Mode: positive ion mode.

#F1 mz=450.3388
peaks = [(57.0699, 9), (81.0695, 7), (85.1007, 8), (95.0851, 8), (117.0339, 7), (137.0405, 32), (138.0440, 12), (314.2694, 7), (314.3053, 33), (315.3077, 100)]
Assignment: Low-mass fragments fit 95.0851 C7H11+, 85.1007 C6H13+, 81.0695 C6H9+, 57.0699 C4H9+. RT = 18.1 min

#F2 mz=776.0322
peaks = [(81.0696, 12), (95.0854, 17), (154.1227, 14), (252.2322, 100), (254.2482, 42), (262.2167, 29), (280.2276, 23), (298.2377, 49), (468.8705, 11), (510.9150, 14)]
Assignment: Low-mass fragments fit 154.1227 C9H16NO+, 95.0854 C7H11+, 81.0696 C6H9+. RT = 18.1 min

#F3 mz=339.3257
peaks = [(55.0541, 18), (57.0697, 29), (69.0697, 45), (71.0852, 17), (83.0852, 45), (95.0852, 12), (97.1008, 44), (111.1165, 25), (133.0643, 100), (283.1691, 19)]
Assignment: The ion is C22H43O2+. Confidence 1.00. RT = 18.2 min.
Structure candidates for C22H42O2 [M+H]+, most likely first: 0.19 11Z-Eicosenyl acetate, CCCCCCCCC=CCCCCCCCCCCOC(C)=O; 0.81 something else
Fragment ions: m/z 55.0541 C4H7+; m/z 57.0697 C4H9+; m/z 69.0697 C5H9+; m/z 71.0852 C5H11+; m/z 83.0852 C6H11+; m/z 95.0852 C7H11+; m/z 97.1008 C7H13+; m/z 111.1165 C8H15+

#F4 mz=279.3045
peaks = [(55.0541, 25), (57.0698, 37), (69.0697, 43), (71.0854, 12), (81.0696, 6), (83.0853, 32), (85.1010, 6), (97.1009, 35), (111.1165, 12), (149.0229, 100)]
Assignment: The ion is C20H39+. Confidence 1.00. RT = 18.2 min.
Structure candidates for C20H40O [M+H-H2O]+, most likely first: 0.38 phytol, CC(=CCO)CCCC(C)CCCC(C)CCCC(C)C; 0.06 Isophytol, C=CC(C)(O)CCCC(C)CCCC(C)CCCC(C)C; 0.04 1-methylcyclononadecan-1-ol, CC1(O)CCCCCCCCCCCCCCCCCC1; 0.04 2-methylnonadec-10-en-2-ol, CCCCCCCCC=CCCCCCCCC(C)(C)O; 0.48 something else
Fragment ions: m/z 55.0541 C4H7+; m/z 57.0698 C4H9+; m/z 69.0697 C5H9+; m/z 71.0854 C5H11+; m/z 81.0696 C6H9+; m/z 83.0853 C6H11+; m/z 85.1010 C6H13+; m/z 97.1009 C7H13+; m/z 111.1165 C8H15+

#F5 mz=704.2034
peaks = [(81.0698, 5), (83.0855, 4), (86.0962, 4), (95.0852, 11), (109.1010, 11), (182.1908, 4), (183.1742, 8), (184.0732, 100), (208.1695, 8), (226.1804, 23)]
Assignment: Candidate ion formulas, none certain: C29H38NO19+ 0.77. If right, neutral C29H34O19, [M+NH4]+. Under C29H38NO19+: fragments: 226.1804 C13H24NO2+, 208.1695 C13H22NO+, 183.1742 C12H23O+, 182.1908 C12H24N+, 109.1010 C8H13+, 95.0852 C7H11+, 81.0698 C6H9+. RT = 18.2 min

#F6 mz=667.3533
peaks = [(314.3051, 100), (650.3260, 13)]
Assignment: Losses from the precursor: NH3 to 650.3260. Candidate ion formulas, none certain: C44H47N2O4+ 0.27; C32H51N4O11+ 0.13. RT = 18.2 min

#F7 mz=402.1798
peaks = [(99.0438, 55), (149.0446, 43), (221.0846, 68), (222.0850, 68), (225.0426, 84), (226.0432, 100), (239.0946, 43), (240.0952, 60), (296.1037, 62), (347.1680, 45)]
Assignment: Low-mass fragments fit 99.0438 C5H7O2+. RT = 18.2 min

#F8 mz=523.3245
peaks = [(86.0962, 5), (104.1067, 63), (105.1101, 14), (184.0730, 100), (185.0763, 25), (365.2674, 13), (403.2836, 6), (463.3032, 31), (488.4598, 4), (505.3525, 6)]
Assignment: Losses from the precursor: C2H4O2 to 463.3032. Low-mass fragments fit 104.1067 C5H14NO+, 86.0962 C5H12N+. Possible markers: 104.1067 (choline). RT = 18.2 min

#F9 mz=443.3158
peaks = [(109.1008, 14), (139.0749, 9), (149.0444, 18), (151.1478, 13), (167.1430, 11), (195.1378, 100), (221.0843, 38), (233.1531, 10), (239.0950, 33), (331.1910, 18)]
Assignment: Best ion formula, uncertain: C28H43O4+. A better scan would help confirm this. Confidence 0.72. RT = 18.2 min.
Fragment ions: m/z 109.1008 C8H13+; m/z 139.0749 C8H11O2+; m/z 151.1478 C11H19+; m/z 167.1430 C11H19O+; m/z 195.1378 C12H19O2+; m/z 233.1531 C15H21O2+

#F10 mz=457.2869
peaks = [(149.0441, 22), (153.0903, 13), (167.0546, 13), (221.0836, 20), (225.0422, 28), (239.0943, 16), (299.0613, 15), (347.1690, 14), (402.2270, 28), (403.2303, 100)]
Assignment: Best ion formula, uncertain: C28H42O3P+. A better scan would help confirm this. Much of the strong signal is not assigned to this ion. RT = 18.2 min

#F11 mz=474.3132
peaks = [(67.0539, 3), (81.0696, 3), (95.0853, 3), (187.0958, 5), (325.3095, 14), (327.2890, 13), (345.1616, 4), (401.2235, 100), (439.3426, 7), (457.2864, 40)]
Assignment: Losses from the precursor: NH3 to 457.2864. Candidate ion formulas, none certain: C28H45NO3P+ 0.10. RT = 18.2 min

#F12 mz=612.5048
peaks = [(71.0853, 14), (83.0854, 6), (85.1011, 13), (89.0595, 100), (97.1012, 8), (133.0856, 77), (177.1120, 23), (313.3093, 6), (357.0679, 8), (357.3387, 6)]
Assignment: Tentatively CCCCCCCCCCCCCCCCOCCOCCOCCOCCOCCOCCOCCOCCO or a related isomer (C32H66O9, [M+NH4]+). Likely class: Organooxygen compounds. Confidence 0.53. RT = 18.2 min.
Structure candidates for C32H66O9 [M+NH4]+, most likely first: 0.53 CCCCCCCCCCCCCCCCOCCOCCOCCOCCOCCOCCOCCOCCO; 0.47 something else
Fragment ions: m/z 71.0853 C5H11+; m/z 83.0854 C6H11+; m/z 85.1011 C6H13+; m/z 97.1012 C7H13+; m/z 313.3093 C20H41O2+

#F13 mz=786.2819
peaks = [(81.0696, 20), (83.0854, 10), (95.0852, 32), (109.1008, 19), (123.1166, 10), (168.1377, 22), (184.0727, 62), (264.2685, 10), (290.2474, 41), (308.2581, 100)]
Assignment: Low-mass fragments fit 168.1377 C10H18NO+, 123.1166 C9H15+, 109.1008 C8H13+, 95.0852 C7H11+, 83.0854 C6H11+, 81.0696 C6H9+. RT = 18.2 min

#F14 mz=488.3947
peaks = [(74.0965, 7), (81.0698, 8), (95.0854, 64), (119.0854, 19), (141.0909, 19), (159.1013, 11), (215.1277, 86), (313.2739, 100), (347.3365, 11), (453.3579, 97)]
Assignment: Best ion formula, uncertain: C27H54NO6+. RT = 18.2 min.
Fragment ions: m/z 81.0698 C6H9+; m/z 95.0854 C7H11+; m/z 119.0854 C9H11+; m/z 141.0909 C8H13O2+; m/z 159.1013 C8H15O3+; m/z 215.1277 C11H19O4+; m/z 313.2739 C19H37O3+

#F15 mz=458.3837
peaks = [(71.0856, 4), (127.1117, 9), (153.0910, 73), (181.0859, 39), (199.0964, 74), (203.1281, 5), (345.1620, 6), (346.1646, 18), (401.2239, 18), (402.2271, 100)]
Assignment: Low-mass fragments fit 153.0910 C9H13O2+, 127.1117 C8H15O+. RT = 18.2 min

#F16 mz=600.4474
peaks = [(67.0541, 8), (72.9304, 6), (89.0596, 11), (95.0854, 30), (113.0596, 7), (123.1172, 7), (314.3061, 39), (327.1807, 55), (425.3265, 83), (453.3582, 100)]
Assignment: Low-mass fragments fit 113.0596 C6H9O2+, 95.0854 C7H11+, 89.0596 C4H9O2+, 67.0541 C5H7+. RT = 18.3 min

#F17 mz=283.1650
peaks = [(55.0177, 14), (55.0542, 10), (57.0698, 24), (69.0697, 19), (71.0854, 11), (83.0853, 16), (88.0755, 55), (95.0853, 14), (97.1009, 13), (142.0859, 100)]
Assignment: The ion at 142.0859 would be the monomer if this is a proton-bound dimer. Candidate ion formulas, none certain: C14H23N2O4+ 0.75. If right, neutral C14H22N2O4, [M+H]+. Under C14H23N2O4+: assigned ions: 142.0859 C7H12NO2+, 97.1009 C7H13+, 95.0853 C7H11+, 88.0755 C4H10NO+, 83.0853 C6H11+, 71.0854 C5H11+, 69.0697 C5H9+, 57.0698 C4H9+, 55.0542 C4H7+, 55.0177 C3H3O+. RT = 18.3 min

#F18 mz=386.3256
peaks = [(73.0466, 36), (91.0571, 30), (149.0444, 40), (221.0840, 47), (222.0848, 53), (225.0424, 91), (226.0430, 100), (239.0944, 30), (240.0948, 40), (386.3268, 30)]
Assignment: Low-mass fragments fit 149.0444 C5H9O5+. RT = 18.3 min

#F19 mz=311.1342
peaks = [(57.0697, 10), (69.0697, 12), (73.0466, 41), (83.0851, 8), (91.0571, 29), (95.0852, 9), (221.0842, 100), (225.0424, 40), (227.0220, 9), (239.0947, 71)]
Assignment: Likely siloxane background ion. Confidence 0.95. RT = 18.3 min

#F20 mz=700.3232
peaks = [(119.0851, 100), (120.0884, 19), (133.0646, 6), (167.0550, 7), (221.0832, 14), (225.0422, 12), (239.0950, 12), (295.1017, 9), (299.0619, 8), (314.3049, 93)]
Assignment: Low-mass fragments fit 119.0851 C9H11+. Candidate ion formulas, none certain: C39H46N3O9+ 0.09. RT = 18.3 min

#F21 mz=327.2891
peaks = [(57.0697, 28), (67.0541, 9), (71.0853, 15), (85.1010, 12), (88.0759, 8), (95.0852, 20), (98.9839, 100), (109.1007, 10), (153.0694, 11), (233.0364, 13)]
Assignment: Best ion formula, uncertain: C20H39O3+. RT = 18.3 min

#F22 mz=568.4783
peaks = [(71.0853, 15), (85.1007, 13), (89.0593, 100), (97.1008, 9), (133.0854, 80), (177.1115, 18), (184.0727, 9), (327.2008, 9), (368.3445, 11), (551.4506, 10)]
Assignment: Tentatively CCCCCCCCCCCCCCCCOCCOCCOCCOCCOCCOCCOCCO or a related isomer (C30H62O8, [M+NH4]+). Likely class: Organooxygen compounds. Confidence 0.68. RT = 18.3 min.
Structure candidates for C30H62O8 [M+NH4]+, most likely first: 0.68 CCCCCCCCCCCCCCCCOCCOCCOCCOCCOCCOCCOCCO; 0.32 something else
Fragment ions: m/z 71.0853 C5H11+; m/z 85.1007 C6H13+; m/z 97.1008 C7H13+; m/z 327.2008 C14H31O8+; m/z 551.4506 C30H63O8+ loss of NH3

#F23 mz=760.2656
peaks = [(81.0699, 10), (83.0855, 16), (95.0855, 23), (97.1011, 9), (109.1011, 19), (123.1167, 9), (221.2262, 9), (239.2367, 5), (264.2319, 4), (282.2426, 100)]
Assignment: Low-mass fragments fit 123.1167 C9H15+, 109.1011 C8H13+, 97.1011 C7H13+, 95.0855 C7H11+, 83.0855 C6H11+, 81.0699 C6H9+. RT = 18.4 min

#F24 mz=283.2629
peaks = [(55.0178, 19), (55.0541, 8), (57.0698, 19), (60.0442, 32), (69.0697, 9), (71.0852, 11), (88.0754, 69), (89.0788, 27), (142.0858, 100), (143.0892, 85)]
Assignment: Best ion formula, uncertain: C18H35O2+. This ion alone may not settle the call. Much of the strong signal is not assigned to this ion. RT = 18.4 min

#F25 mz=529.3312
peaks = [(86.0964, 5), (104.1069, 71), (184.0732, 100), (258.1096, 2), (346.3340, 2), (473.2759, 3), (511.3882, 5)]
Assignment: Low-mass fragments fit 104.1069 C5H14NO+. Possible markers: 104.1069 (choline). Candidate ion formulas, none certain: C27H49N2O6S+ 0.22. RT = 18.4 min

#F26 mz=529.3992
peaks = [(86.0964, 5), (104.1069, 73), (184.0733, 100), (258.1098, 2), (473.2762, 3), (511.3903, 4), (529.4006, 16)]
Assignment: Low-mass fragments fit 104.1069 C5H14NO+. Possible markers: 104.1069 (choline). Candidate ion formulas, none certain: C25H58N2O7P+ 0.11. RT = 18.4 min

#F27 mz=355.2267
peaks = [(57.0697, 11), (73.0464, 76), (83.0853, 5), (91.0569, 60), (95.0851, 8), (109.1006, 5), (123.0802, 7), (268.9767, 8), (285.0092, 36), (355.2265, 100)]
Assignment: Low-mass fragments fit 123.0802 C8H11O+, 109.1006 C8H13+, 95.0851 C7H11+, 83.0853 C6H11+, 57.0697 C4H9+. RT = 18.4 min

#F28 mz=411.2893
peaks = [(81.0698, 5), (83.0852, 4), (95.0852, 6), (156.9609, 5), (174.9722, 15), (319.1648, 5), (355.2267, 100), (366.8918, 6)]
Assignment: Best ion formula, uncertain: C27H39O3+. Confidence 0.79. RT = 18.4 min.
Fragment ions: m/z 81.0698 C6H9+; m/z 83.0852 C6H11+; m/z 95.0852 C7H11+; m/z 355.2267 C23H31O3+ loss of C4H8

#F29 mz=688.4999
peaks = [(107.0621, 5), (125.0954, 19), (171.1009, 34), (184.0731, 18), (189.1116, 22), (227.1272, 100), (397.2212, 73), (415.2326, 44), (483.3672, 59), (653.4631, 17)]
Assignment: Best ion formula, uncertain: C37H70NO10+. RT = 18.4 min.
Fragment ions: m/z 125.0954 C8H13O+; m/z 171.1009 C9H15O3+; m/z 184.0731 C9H12O4+•; m/z 189.1116 C9H17O4+; m/z 227.1272 C12H19O4+; m/z 415.2326 C21H35O8+; m/z 483.3672 C28H51O6+

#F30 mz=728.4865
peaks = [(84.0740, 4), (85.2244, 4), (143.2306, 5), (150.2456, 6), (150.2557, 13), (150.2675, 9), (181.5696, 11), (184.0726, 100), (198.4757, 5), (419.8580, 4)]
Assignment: Ion C39H71NO9P+, likely [M+H]+ of C39H70NO9P; structure open. Confidence 0.81. RT = 18.4 min.
Fragment ions: m/z 184.0726 C5H15NO4P+

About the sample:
Organism or sample type: Homo sapiens
Instrument: Orbitrap Eclipse
Material: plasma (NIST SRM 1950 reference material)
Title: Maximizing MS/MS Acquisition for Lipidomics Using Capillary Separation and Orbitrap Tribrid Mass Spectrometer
